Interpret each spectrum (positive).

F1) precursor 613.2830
(70.0657,514) [C4H8N+] (81.0709,881) (86.0966,1232) [C5H12N+] (95.0864,686) [C7H11+] (107.0870,789) (120.0824,707) (126.0221,4958) [C2H8NO3S+] (157.1026,580) (159.1193,761) [C9H19S+] (180.1048,918) [C7H18NO2S+] (199.1513,855) [C12H23S+] (208.0636,1418) [C7H14NO4S+] (209.1361,1509) [C13H21S+] (213.1671,729) [C13H25S+] (227.1432,1716) [C16H19O+] (227.1826,745) [C14H27S+] (319.2419,2195) (320.2487,634) (337.2519,5493) (338.2625,1374) (447.3525,729) (462.2676,9999) [C22H40NO9+ (C4H9NOS2 lost)] (463.2706,3139) (464.2804,1841) (480.2783,3247) [C22H42NO10+ (C4H7NS2 lost)] (481.2803,1144) (498.2905,1573) [C23H48NO6S2+ (C3HNO4 lost)] (516.3125,657)
Annotation?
[M+NH4]+ of C26H45NO10S2; a weak lead is 3-Sulfocholyltaurine, CC(CCC(=O)NCCS(=O)(=O)O)C1CCC2C3C(O)CC4CC(OS(=O)(=O)O)CCC4(C)C3CC(O)C12C or something close to it. Likely class: Steroids and steroid derivatives. Estimated probability 0.52. Observed at 251 s.
Chance of each structure for C26H45NO10S2 [M+NH4]+: 3-Sulfocholyltaurine, CC(CCC(=O)NCCS(=O)(=O)O)C1CCC2C3C(O)CC4CC(OS(=O)(=O)O)CCC4(C)C3CC(O)C12C 16%; CC(CCC(=O)NCCS(=O)(=O)O)C1CCC2C3C(OS(=O)(=O)O)CC4CC(O)CCC4(C)C3CC(O)C12C 16%; other 68%

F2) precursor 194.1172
(57.0703,1402) [C4H9+ (C7H7NO2 lost)] (58.0655,1697) [C3H8N+ (C8H8O2 lost)] (67.0545,745) [C5H7+ (C6H9NO2 lost)] (69.0707,344) [C5H9+ (C6H7NO2 lost)] (79.0551,573) [C6H7+ (C5H9NO2 lost)] (81.0700,1304) [C6H9+ (C5H7NO2 lost)] (82.0660,466) [C5H8N+ (C6H8O2 lost)] (83.0863,397) [C6H11+ (C5H5NO2 lost)] (91.0550,340) [C7H7+ (C4H9NO2 lost)] (93.0700,985) [C7H9+ (C4H7NO2 lost)] (94.0653,870) [C6H8N+ (C5H8O2 lost)] (95.0865,563) [C7H11+ (C4H5NO2 lost)] (105.0710,433) (107.0856,702) [C8H11+ (C3H5NO2 lost)] (113.9647,202) (121.1027,482) (133.1013,712) [C10H13+ (CH3NO2 lost)] (135.0443,5097) [C8H7O2+ (C3H9N lost)] (135.0817,315) (135.1169,869) [C10H15+ (CHNO2 lost)] (136.0495,474) (138.0553,2585) [C7H8NO2+ (C4H8 lost)] (139.0407,471) (147.1189,371) (148.1124,994) [C10H14N+ (CH2O2 lost)] (149.1346,528) (177.1302,512) (194.1179,9999) [C11H16NO2+ precursor]
Identity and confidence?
Ion C11H16NO2+, likely [M+H]+ of C11H15NO2; structure open. Estimated probability 0.86. Observed at 251 s.
Chance of each structure for C11H15NO2 [M+H]+: Isobutamben, CC(C)COC(=O)c1ccc(N)cc1 48%; other 52%

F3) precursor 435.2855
(67.0546,408) [C5H7+] (69.0702,760) [C5H9+] (81.0700,1597) [C6H9+] (93.0701,702) [C7H9+] (95.0855,1271) [C7H11+] (97.1013,507) [C7H13+] (107.0854,608) [C8H11+] (109.1012,774) [C8H13+] (119.0858,414) [C9H11+] (121.0398,2466) [C6H5N2O+] (121.1013,1404) [C9H13+] (133.1015,521) [C10H13+] (135.1171,488) [C10H15+] (139.0505,9999) [C6H7N2O2+] (139.1119,1069) [C9H15O+] (140.0543,538) (145.1011,456) [C11H13+] (147.1168,462) [C11H15+] (149.1325,458) [C11H17+] (159.1168,1089) [C12H15+] (161.1326,446) [C12H17+] (173.1321,497) [C13H17+] (175.1482,558) [C13H19+] (187.1483,646) [C14H19+] (201.1644,410) [C15H21+] (383.2940,413) (417.2761,1407) [C24H37N2O4+ (H2O lost)] (435.2857,7138) [C24H39N2O5+ precursor]
Which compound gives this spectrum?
Ion C24H39N2O5+, likely [M+H]+ of C24H38N2O5; structure open. Estimated probability 0.87. Observed at 264 s.

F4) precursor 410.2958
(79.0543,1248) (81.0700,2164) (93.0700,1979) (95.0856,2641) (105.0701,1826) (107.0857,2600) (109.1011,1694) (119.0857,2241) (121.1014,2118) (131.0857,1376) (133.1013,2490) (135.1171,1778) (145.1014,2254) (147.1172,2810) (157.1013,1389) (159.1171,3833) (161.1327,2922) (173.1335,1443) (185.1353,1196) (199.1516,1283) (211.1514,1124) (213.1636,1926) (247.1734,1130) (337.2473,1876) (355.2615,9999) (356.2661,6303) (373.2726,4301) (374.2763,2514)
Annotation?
[M+H]+ of C24H40O5; probably Muricholic acid, CC(CCC(=O)O)C1CCC2C3C(O)C(O)C4CC(O)CCC4(C)C3CCC12C or a near isomer. What was isolated is the M+1 isotope of that ion. Estimated probability 0.71. Observed at 259 s.

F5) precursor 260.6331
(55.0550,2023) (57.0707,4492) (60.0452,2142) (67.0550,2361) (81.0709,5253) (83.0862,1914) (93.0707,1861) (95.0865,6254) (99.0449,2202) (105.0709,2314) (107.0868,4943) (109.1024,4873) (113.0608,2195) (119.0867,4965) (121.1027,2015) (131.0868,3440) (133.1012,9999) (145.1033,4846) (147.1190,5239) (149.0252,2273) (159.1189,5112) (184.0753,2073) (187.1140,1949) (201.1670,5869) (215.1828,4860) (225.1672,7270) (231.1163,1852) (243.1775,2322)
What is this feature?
Small ions: 60.0452 C2H6NO+, 57.0707 C4H9+, 55.0550 C4H7+. No formula scored well. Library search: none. Observed at 258 s.

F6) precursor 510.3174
(60.0812,533) [C3H10N+] (86.0965,1733) [C5H12N+] (104.1070,9101) [C5H14NO+] (105.1103,502) (124.9999,579) [C2H6O4P+] (184.0736,9999) [C5H15NO4P+] (185.0771,611) (474.2977,308) (492.3089,1880) [C24H47NO7P+ (H2O lost)] (493.3122,591)
What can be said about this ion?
Tentatively the lipid LPC 16:1;O (C24H48NO8P, [M+H]+). Estimated probability 0.95. Observed at 248 s.

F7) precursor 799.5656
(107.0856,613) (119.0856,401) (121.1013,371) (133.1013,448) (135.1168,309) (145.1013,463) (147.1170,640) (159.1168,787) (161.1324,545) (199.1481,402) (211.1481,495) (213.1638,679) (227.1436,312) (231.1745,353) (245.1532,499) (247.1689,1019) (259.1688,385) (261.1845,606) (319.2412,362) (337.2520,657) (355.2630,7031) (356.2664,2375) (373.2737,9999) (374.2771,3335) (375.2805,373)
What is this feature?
Small ions: 161.1324 C12H17+, 159.1168 C12H15+, 147.1170 C11H15+, 107.0856 C8H11+. No formula scored well. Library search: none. Observed at 261 s.

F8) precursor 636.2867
(81.0706,2127) [C6H9+] (95.0863,2077) [C7H11+] (97.1021,3083) [C7H13+] (109.1025,1752) (121.1026,1806) (123.1171,4560) [C9H15+] (126.0219,9999) [C2H8NO3S+] (141.1275,2910) [C9H17O+] (145.1033,3515) (148.0758,2978) [C9H10NO+] (157.1032,1900) (159.1170,2939) [C12H15+] (171.1194,2137) [C10H19S+] (210.0437,3591) [C6H12NO5S+] (250.1106,4323) [C10H20NO4S+] (251.1828,1942) [C16H27S+] (253.1991,1954) [C16H29S+] (273.1637,1954) [C21H21+] (279.2147,2817) [C18H31S+] (287.1391,2964) (289.1587,1770) [C21H21O+] (301.1589,2323) [C22H21O+] (377.2841,4006) [C27H37O+] (502.2985,8725) [C25H44NO9+ (C4H6OS2 lost)] (503.3011,3039) (504.3228,1797) (520.3108,5942) (521.3224,2095)
Which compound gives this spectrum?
Tentative composition C29H50NO10S2+. This scan alone may not settle the call. Estimated probability 0.85. Observed at 250 s.

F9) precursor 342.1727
(67.0546,1450) [C5H7+] (69.0702,1290) [C5H9+] (79.0551,1164) [C6H7+] (81.0700,3784) [C6H9+] (91.0541,1312) [C7H7+] (93.0700,2280) [C7H9+] (95.0855,4221) [C7H11+] (105.0698,1398) [C8H9+] (107.0856,3423) [C8H11+] (109.1012,4633) [C8H13+] (119.0858,1698) [C9H11+] (121.1014,1321) [C9H13+] (126.0222,4736) [C2H8NO3S+] (129.0713,1196) (133.1015,2038) [C10H13+] (135.1173,1567) [C10H15+] (147.1170,2444) [C11H15+ (C6H13NO4S lost)] (149.1342,1203) (161.1346,1986) (189.1640,9999) [C14H21+ (C3H7NO4S lost)] (190.1682,1581) (215.1437,1410) [C15H19O+ (C2H9NO3S lost)] (216.1469,1631) (217.1601,1678) [C15H21O+ (C2H7NO3S lost)] (260.0946,1379) [C11H18NO4S+ (C6H10 lost)] (262.1105,1248) [C11H20NO4S+ (C6H8 lost)] (325.2207,1058) (342.1732,4123) [C17H28NO4S+ precursor]
Which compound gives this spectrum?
Tentative composition C17H28NO4S+. Estimated probability 0.77. Observed at 252 s.

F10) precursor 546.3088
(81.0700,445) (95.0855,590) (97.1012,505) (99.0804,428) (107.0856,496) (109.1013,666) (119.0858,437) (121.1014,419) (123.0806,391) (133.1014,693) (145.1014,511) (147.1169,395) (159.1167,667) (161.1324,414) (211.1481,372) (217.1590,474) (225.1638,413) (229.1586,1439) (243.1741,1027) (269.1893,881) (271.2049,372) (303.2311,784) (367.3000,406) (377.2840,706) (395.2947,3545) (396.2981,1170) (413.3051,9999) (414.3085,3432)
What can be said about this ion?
Tentative composition C27H48NO8S+. Observed at 263 s.

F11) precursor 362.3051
(57.0703,158) (58.0656,2013) [C3H8N+] (81.0700,196) (91.0542,5039) [C7H7+] (92.0575,373) (95.0858,174) (126.0221,245) (270.2423,2351) [C16H32NO2+ (C7H8 lost)] (271.2456,512) (362.3055,9999) [C23H40NO2+ precursor]
Annotation?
[M]+ of C23H40NO2; probably C[N+](C)(CCCCCCCCCCCCCC(=O)O)Cc1ccccc1 or a near isomer. Estimated probability 0.76. Observed at 263 s.
Chance of each structure for C23H40NO2 [M]+: C[N+](C)(CCCCCCCCCCCCCC(=O)O)Cc1ccccc1 76%; other 24%

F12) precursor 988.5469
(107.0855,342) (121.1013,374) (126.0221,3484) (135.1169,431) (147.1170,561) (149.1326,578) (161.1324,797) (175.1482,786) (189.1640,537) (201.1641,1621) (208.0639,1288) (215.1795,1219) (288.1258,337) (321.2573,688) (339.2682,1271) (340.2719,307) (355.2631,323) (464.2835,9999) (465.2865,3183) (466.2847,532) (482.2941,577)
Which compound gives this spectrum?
Small ions: 161.1324 C12H17+, 149.1326 C11H17+, 147.1170 C11H15+. No formula scored well. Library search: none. Observed at 249 s.

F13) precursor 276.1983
(55.0547,1553) [C4H7+] (61.0111,2824) [C2H5S+] (67.0545,1434) [C5H7+] (69.0702,1854) [C5H9+] (79.0552,1198) [C6H7+ (C8H23NO2S lost)] (81.0700,3044) [C6H9+ (C8H21NO2S lost)] (83.0857,2566) [C6H11+ (C8H19NO2S lost)] (91.0542,3176) [C7H7+ (C7H23NO2S lost)] (93.0709,2710) [C7H9+ (C7H21NO2S lost)] (95.0866,2761) [C7H11+ (C7H19NO2S lost)] (97.0659,1182) (97.1023,2489) (105.0700,2700) [C8H9+ (C6H21NO2S lost)] (107.0857,3320) [C8H11+ (C6H19NO2S lost)] (109.1014,1699) [C8H13+ (C6H17NO2S lost)] (117.0699,2152) [C9H9+ (C5H21NO2S lost)] (121.1014,3427) [C9H13+ (C5H17NO2S lost)] (123.1184,1166) (133.1030,1124) (135.1170,2358) [C10H15+ (C4H15NO2S lost)] (149.1346,1124) (163.1482,6752) [C12H19+ (C2H11NO2S lost)] (164.1518,1446) (181.1591,4877) [C12H21O+ (C2H9NOS lost)] (199.1727,1693) (233.1322,3349) (259.1723,9999) [C14H27O2S+ (NH3 lost)] (260.1761,1732)
Which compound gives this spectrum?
Tentative composition C14H30NO2S+. This scan alone may not settle the call. Estimated probability 0.71. Observed at 253 s.

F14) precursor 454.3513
(55.0552,2983) [C4H7+] (57.0343,3549) [C3H5O+] (67.0550,4096) [C5H7+] (69.0707,3842) [C5H9+] (81.0700,9613) [C6H9+] (83.0857,8798) [C6H11+] (93.0556,2810) [C3H9O3+] (93.0709,4550) [C7H9+] (95.0856,9999) [C7H11+] (105.0710,3838) (107.0857,5927) [C8H11+] (109.1013,9667) [C8H13+] (119.0858,5146) [C9H11+] (121.1013,7875) [C9H13+] (123.0567,2766) (126.0221,4604) (133.1016,4980) [C10H13+] (135.1187,4338) (137.0979,3632) (145.1031,3886) (147.1168,6249) [C11H15+] (149.0981,3691) (151.1142,3332) (159.1189,3859) (161.1346,4399) (173.1350,3183) (255.1016,3686) (447.3575,3850)
Annotation?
Ion C26H48NO5+, likely [M+NH4]+ of C26H44O5; structure open. Estimated probability 0.86. Observed at 250 s.

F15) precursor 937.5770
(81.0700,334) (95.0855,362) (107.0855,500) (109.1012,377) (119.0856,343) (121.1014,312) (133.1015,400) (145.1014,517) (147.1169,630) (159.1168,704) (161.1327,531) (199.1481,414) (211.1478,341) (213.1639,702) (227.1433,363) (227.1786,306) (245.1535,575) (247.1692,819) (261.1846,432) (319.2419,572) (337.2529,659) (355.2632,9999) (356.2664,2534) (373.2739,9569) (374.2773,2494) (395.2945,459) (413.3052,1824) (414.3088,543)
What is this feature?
Small ions: 161.1327 C12H17+, 159.1168 C12H15+, 147.1169 C11H15+, 145.1014 C11H13+, 107.0855 C8H11+. No formula scored well. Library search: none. Observed at 263 s.

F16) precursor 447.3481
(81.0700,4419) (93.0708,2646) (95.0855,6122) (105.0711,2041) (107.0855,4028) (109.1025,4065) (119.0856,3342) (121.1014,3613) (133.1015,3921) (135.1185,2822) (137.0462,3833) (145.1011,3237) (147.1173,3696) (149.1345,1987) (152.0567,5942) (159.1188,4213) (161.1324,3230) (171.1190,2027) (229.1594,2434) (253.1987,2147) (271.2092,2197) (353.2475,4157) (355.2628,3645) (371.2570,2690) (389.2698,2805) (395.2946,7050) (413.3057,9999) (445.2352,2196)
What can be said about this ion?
Tentative composition C28H47O4+. This scan alone may not settle the call. Observed at 262 s.

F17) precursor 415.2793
(81.0700,5829) [C6H9+] (93.0699,3830) [C7H9+] (95.0856,6650) [C7H11+] (105.0700,4091) [C8H9+] (107.0856,7206) [C8H11+] (109.1013,5180) [C8H13+] (119.0857,7431) [C9H11+] (121.1013,4926) [C9H13+] (131.0858,3286) [C10H11+] (133.1013,7197) [C10H13+] (145.1014,6249) [C11H13+] (147.1171,7138) [C11H15+] (149.0964,3227) [C10H13O+] (157.1014,3186) [C12H13+] (159.1169,6913) [C12H15+] (161.1326,3562) [C12H17+] (173.1327,3408) [C13H17+] (199.1487,3881) [C15H19+] (201.1281,3371) [C14H17O+] (211.1482,6659) [C16H19+] (225.1639,4655) [C17H21+ (C7H19NaO4 lost)] (247.1693,6489) [C16H23O2+ (C8H17NaO2 lost)] (261.1848,8149) [C17H25O2+ (C7H15NaO2 lost)] (273.1845,3540) [C18H25O2+ (C6H15NaO2 lost)] (361.2523,5410) (379.2622,7538) (397.2793,9999) (397.3185,5746)
Identity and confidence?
Tentative composition C24H40NaO4+. This scan alone may not settle the call. Estimated probability 0.75. Observed at 255 s.

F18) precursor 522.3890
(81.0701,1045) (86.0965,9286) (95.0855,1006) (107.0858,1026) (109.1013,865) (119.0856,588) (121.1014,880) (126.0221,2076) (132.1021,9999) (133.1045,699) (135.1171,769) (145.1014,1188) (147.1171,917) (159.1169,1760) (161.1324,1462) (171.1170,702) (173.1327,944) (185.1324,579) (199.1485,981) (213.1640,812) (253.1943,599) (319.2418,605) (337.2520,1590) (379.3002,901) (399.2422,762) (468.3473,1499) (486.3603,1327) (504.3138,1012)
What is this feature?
Small ions: 173.1327 C13H17+, 171.1170 C13H15+, 161.1324 C12H17+, 159.1169 C12H15+, 147.1171 C11H15+, 145.1014 C11H13+, 135.1171 C10H15+, 132.1021 C6H14NO2+, 121.1014 C9H13+, 119.0856 C9H11+, 109.1013 C8H13+, 107.0858 C8H11+, 95.0855 C7H11+, 86.0965 C5H12N+, 81.0701 C6H9+. Tentative formulas, best first: C27H57NO6P+, score 0.16; C29H52N3O5+, score 0.16. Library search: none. Observed at 253 s.

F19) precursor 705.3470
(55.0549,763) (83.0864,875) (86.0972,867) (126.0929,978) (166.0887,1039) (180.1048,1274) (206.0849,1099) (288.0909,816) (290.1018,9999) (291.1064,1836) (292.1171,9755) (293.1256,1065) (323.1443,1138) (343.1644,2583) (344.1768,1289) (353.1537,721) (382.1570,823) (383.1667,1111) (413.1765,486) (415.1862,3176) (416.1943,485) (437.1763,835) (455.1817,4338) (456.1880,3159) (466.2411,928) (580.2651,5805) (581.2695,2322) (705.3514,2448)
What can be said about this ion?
Small ions: 86.0972 C5H12N+, 83.0864 C6H11+, 55.0549 C4H7+. No formula scored well. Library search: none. Observed at 248 s.

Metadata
Source: Mus musculus
Acquired on: Q-Exactive
Preparation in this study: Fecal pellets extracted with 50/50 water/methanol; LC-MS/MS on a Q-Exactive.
Genotype: LDLR knockout
Setting: On counter
Treatment: room air control
Time: collection 13
Cage: 4
Medium: high-fat diet
Latitude and longitude as deposited: 32.84 N, 117.26 W
Dose: 8 weeks
Material: feces
Extract: 50/50 water/methanol
Dataset: Mouse Fecal Metabolites
MassIVE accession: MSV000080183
